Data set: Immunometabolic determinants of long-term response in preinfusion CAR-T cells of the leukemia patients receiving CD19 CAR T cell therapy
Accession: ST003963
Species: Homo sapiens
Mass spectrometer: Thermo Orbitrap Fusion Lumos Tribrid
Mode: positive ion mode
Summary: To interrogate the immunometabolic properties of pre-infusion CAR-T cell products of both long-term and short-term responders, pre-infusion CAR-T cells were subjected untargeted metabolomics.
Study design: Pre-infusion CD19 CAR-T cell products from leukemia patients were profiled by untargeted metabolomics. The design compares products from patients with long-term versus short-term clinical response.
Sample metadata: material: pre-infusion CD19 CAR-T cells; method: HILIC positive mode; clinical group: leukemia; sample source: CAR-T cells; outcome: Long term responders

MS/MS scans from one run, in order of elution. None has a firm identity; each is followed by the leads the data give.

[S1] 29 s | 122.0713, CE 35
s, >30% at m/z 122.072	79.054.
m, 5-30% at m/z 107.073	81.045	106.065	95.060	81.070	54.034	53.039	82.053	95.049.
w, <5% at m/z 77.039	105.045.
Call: The ion is C6H8N3+. The spectrum may be mixed.

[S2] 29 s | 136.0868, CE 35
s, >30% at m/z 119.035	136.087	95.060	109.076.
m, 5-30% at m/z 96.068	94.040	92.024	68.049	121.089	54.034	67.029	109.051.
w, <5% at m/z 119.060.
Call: The ion is C7H10N3+. The spectrum may be mixed.
Peak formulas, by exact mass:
136.087 C7H10N3+ precursor
119.060 C7H7N2+ loss of NH3
109.076 C6H9N2+ loss of HCN
95.060 C5H7N2+ loss of C2H3N
94.040 C4H4N3+ loss of C3H6
92.024 C4H2N3+ loss of C3H8
68.049 C4H6N+ loss of C3H4N2
67.029 C3H3N2+ loss of C4H7N
54.034 C3H4N+ loss of C4H6N2

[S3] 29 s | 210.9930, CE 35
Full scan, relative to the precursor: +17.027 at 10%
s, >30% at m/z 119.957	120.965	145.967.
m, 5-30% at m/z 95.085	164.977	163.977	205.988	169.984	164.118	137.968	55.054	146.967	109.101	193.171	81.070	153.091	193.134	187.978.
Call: Reads as inorganic or metal-containing ion.

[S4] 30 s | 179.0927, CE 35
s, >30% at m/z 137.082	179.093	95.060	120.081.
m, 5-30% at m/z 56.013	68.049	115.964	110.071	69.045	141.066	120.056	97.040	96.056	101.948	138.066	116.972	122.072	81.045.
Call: Likely formula C8H10N4O ([M+H]+, ion C8H11N4O+). The spectrum may be mixed.
Peak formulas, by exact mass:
179.093 C8H11N4O+ precursor
138.066 C6H8N3O+ loss of C2H3N
137.082 C6H9N4+ loss of C2H2O
122.072 C6H8N3+ loss of C2H3NO
120.056 C6H6N3+ loss of C2H5NO
110.071 C5H8N3+ loss of C3H3NO
97.040 C4H5N2O+ loss of C4H6N2
96.056 C4H6N3+ loss of C4H5NO
95.060 C5H7N2+ loss of C3H4N2O
81.045 C4H5N2+ loss of C4H6N2O
69.045 C3H5N2+
68.049 C4H6N+
56.013 C2H2NO+

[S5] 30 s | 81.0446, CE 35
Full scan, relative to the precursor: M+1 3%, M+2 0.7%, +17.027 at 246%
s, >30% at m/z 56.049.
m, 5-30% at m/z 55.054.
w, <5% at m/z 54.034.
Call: The ion is C4H5N2+. Possibly formed in the source. Some main peaks are unassigned, so the spectrum may be mixed.

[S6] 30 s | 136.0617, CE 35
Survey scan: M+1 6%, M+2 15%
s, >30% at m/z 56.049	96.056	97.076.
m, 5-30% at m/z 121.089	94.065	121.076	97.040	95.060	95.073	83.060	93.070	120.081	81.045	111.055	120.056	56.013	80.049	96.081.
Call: The ion is C5H6N5+. This scan alone may not settle the call.

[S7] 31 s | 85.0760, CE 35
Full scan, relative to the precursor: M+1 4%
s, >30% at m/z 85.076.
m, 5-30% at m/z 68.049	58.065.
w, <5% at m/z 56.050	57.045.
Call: Likely formula C4H8N2 ([M+H]+, ion C4H9N2+).
Peak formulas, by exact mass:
85.076 C4H9N2+ precursor
68.049 C4H6N+ loss of NH3
58.065 C3H8N+ loss of HCN
57.045 C2H5N2+ loss of C2H4
56.050 C3H6N+ loss of CH3N

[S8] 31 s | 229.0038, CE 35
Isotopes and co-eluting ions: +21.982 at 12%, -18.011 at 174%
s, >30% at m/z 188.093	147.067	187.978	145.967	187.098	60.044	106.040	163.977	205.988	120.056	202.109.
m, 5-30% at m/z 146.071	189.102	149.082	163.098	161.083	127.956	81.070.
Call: Reads as inorganic or metal-containing ion. This scan alone may not settle the call.
